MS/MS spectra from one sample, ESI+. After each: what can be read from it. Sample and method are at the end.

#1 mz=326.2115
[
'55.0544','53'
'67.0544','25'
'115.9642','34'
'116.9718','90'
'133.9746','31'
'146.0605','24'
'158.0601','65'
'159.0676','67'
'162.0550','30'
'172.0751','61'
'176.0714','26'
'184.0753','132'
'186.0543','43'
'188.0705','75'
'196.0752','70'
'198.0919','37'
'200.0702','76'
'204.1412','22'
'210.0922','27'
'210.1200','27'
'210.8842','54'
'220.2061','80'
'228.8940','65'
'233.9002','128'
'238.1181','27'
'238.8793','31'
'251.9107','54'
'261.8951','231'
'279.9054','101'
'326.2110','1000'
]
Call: Fragments with one fitting formula: 67.0544 C5H7+, 55.0544 C4H7+. No formula scored well. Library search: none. Elutes at 427 s.

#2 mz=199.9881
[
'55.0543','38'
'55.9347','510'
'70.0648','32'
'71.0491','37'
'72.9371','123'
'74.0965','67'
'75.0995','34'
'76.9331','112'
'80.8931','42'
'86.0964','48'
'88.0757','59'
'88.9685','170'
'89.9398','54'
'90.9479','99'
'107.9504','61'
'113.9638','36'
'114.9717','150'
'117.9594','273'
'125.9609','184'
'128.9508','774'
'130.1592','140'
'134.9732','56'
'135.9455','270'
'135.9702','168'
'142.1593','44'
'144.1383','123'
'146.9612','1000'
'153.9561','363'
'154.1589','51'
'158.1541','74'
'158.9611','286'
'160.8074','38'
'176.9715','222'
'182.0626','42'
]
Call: Likely inorganic or metal-containing ion. Elutes at 428 s.

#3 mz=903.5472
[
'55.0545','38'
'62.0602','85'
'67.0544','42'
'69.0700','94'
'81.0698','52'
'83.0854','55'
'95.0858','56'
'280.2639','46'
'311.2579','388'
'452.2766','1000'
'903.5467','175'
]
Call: Probably LPE 16:1, C21H42NO7P, as [2M+H]+. Another ion of the same compound would help confirm this. Elutes at 429 s.
Peaks: 903.5467 C42H85N2O14P2+ (precursor) | 452.2766 C21H43NO7P+ | 311.2579 C19H35O3+ | 280.2639 C18H34NO+ | 95.0858 C7H11+ | 83.0854 C6H11+ | 81.0698 C6H9+ | 69.0700 C5H9+ | 67.0544 C5H7+ | 62.0602 C2H8NO+

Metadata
Source: Pseudomonas aeruginosa
Acquired on: Q Exactive
This injection: extract: methanol; medium: Lysogeny Broth (LB); health: cystic fibrosis clinical isolate; material: culture; strain: isolate VVP8
Dataset: P aeruginosa specialized metabolome
MassIVE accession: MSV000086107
